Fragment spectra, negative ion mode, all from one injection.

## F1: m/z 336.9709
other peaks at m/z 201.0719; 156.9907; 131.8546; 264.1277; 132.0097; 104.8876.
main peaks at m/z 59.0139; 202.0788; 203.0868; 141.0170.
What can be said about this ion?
Likely salt cluster ion: C8H12O8NaK2-. Retention time: 3.8 min. CE 40.

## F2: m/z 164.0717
other peaks at m/z 102.0565; 132.0665; 100.0043; 89.9732; 125.9024.
main peaks at m/z 84.0454 [C4H6NO-]; 164.0727 [precursor].
Best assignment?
Ion C9H10NO2-, likely [M-H]- of C9H11NO2; structure open. The spectrum may be mixed. Retention time: 3.8 min. CE 10.

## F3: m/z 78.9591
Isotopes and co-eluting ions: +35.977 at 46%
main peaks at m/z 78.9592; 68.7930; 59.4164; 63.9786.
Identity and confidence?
Ion formula O3P-; adduct and structure open. Possibly formed in the source. Retention time: 3.9 min. CE 30.

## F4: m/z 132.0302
main peaks at m/z 132.0311 [precursor]; 102.0201 [C3H4NO3-]; 114.0557; 70.0300 [C3H4NO-]; 116.1089; 58.0301 [C2H4NO-].
Identity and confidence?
Ion C4H6NO4-, likely [M-H]- of C4H7NO4; structure open. The spectrum may be mixed. Retention time: 3.8 min. CE 20.
Possible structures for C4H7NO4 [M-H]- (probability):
  (1-hydroxy-3-oxopropan-2-yl)carbamic acid, O=CC(CO)NC(=O)O 28%
  3-amino-4-hydroxy-2-oxobutanoic acid, NC(CO)C(=O)C(=O)O 6%
  not listed 66%

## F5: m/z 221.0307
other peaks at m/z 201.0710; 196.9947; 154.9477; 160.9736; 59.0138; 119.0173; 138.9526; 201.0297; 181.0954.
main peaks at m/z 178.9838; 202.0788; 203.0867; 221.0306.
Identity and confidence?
Ion formula probably C7H9O8-. This ion alone may not settle the call. Retention time: 3.9 min. CE 50.

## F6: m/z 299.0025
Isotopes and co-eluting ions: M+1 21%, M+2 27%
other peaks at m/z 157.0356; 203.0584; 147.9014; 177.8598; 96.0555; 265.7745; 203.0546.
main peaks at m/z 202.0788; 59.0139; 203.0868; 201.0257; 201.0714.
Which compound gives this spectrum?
Mass differences fit H3PO4 to 201.0257. By mass alone: 59.0139 C2H3O2-. Retention time: 3.8 min. CE 40.

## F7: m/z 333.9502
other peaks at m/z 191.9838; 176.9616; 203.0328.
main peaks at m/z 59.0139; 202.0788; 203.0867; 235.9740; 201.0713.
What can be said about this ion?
Mass differences fit H3PO4 to 235.9740. By mass alone: 59.0139 C2H3O2-. Retention time: 3.8 min. CE 40.

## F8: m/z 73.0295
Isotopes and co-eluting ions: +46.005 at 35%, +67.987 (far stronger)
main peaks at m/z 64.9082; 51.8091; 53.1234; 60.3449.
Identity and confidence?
Ion formula probably C3H5O2-. Possibly formed in the source. Some main peaks are unassigned, so the spectrum may be mixed. Retention time: 3.9 min. CE 20.

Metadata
Mass spectrometer: Thermo Orbitrap Exploris 120
Run type: pooled QC
Sample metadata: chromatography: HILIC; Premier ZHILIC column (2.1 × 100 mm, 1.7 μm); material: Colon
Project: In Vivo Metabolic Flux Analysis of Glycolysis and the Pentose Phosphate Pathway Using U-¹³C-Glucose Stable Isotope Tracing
